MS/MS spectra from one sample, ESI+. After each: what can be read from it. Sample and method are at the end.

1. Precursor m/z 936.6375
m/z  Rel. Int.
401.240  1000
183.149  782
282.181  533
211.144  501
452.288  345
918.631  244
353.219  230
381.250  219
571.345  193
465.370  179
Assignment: No confident match or formula. Elutes at 8.7 min.

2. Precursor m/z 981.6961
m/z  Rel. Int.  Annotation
401.240  1000
183.149  521  C10H19N2O+
282.181  422  C14H24N3O3+
946.660  378  C50H88N7O10+ (H2O + NH3 lost)
452.287  333
211.144  319  C11H19N2O2+
571.346  314
381.250  253
383.229  173
353.219  161
Assignment: Ion C50H93N8O11+, likely [M+NH4]+ of C50H89N7O11; structure open. Likely class: Peptidomimetics. Estimated probability 0.75. Elutes at 9.1 min.
Possible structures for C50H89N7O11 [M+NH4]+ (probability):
Peptidolipin NA, CCCCCCCCCCCCCCCCCC1CC(=O)NC(C(C)O)C(=O)NC(C(C)C)C(=O)NC(C)C(=O)N2CCCC2C(=O)NC(C(C)CC)C(=O)NC(C)C(=O)NC(C(C)O)C(=O)O1 0.48
other 0.52

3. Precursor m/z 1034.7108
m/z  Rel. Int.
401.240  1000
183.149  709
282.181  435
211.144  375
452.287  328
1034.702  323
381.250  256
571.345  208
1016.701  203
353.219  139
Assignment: Losses from the precursor: H2O to 1016.701. Elutes at 8.4 min.

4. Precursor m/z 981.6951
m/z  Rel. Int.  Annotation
401.240  1000
183.149  524  C10H19N2O+
918.628  494  C48H84N7O10+ (C2H9NO lost)
571.345  407
282.181  320  C14H24N3O3+
452.287  260
211.144  259  C11H19N2O2+
381.250  232
936.639  164  C48H86N7O11+ (C2H7N lost)
919.630  160
Assignment: Ion C50H93N8O11+, likely [M+NH4]+ of C50H89N7O11; structure open. Estimated probability 0.75. Elutes at 8.7 min.
Possible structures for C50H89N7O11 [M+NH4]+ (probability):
Peptidolipin NA, CCCCCCCCCCCCCCCCCC1CC(=O)NC(C(C)O)C(=O)NC(C(C)C)C(=O)NC(C)C(=O)N2CCCC2C(=O)NC(C(C)CC)C(=O)NC(C)C(=O)NC(C(C)O)C(=O)O1 0.38
other 0.62

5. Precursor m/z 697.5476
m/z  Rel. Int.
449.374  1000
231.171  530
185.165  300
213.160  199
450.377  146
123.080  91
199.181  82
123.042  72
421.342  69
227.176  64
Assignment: No confident match or formula. Elutes at 8.5 min.

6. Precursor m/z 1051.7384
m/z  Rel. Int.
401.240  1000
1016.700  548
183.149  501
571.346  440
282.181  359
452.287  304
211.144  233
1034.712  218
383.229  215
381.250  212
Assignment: Losses from the precursor: NH3 to 1034.712, H2O + NH3 to 1016.700. Elutes at 8.4 min.

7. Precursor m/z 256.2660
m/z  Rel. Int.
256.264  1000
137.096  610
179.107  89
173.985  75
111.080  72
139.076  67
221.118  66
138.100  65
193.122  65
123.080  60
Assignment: Unassigned. Elutes at 8.2 min.

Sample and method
Organism or sample type: Streptomyces sp.
Acquired on: Q Exactive
Time: 14 days
Medium: ISP-2 agar
Material: culture extract
Method: C18 reversed phase, positive mode DDA, Q Exactive
Extract: methanol
Study: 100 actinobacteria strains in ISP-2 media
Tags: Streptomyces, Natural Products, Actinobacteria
